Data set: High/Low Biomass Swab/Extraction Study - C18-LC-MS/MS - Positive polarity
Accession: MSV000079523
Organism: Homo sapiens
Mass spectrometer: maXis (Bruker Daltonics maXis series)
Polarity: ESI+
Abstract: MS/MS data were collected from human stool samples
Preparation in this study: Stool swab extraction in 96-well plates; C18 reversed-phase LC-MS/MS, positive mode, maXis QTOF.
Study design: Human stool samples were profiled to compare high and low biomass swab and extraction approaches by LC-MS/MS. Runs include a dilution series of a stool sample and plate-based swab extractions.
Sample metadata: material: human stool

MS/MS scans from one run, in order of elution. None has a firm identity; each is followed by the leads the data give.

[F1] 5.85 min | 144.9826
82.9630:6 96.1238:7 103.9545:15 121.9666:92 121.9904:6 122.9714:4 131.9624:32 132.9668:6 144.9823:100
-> Likely inorganic or metal-containing ion.

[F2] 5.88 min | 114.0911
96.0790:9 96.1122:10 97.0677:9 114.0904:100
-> Tentative composition C6H12NO+.

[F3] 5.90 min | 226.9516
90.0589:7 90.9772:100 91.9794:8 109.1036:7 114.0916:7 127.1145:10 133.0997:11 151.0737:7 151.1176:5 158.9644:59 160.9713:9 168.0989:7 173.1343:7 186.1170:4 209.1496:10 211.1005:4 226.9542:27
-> Likely inorganic or metal-containing ion.

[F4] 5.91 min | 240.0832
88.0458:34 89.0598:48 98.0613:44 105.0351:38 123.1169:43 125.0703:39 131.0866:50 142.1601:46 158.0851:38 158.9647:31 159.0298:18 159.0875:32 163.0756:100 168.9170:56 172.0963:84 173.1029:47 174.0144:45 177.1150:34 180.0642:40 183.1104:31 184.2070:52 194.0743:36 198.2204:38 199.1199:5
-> Low-mass fragments fit 98.0613 C5H8NO+, 89.0598 C4H9O2+. Commonly read as 89.0598 (polyethylene glycol unit), though other structures fit.

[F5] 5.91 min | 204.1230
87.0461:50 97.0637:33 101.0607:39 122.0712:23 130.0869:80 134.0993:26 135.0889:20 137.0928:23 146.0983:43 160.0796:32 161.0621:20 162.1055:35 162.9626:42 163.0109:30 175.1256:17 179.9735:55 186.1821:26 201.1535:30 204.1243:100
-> Tentative composition C9H18NO4+. A better scan would help confirm this. Some main peaks are unassigned, so the spectrum may be mixed.

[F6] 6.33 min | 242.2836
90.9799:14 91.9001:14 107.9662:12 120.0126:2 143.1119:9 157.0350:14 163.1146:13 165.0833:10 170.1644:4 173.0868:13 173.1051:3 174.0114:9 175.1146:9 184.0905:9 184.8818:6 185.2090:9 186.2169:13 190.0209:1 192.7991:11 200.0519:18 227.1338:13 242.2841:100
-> Tentative composition C16H36N+. A better scan would help confirm this.

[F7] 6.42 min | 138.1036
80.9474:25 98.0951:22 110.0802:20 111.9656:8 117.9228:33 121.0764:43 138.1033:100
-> Losses from the precursor: NH3 to 121.0764.

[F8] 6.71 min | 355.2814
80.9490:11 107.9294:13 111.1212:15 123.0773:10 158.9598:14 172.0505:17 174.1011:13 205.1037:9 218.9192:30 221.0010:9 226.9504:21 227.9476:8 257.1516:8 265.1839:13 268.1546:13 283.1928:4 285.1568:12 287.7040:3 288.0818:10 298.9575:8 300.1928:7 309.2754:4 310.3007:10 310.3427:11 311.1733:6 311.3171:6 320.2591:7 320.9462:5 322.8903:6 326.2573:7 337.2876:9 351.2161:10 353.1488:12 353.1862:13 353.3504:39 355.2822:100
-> Composition C19H40NaO4+; not identified further. Another ion of the same compound would help confirm this. Some main peaks are unassigned, so the spectrum may be mixed.
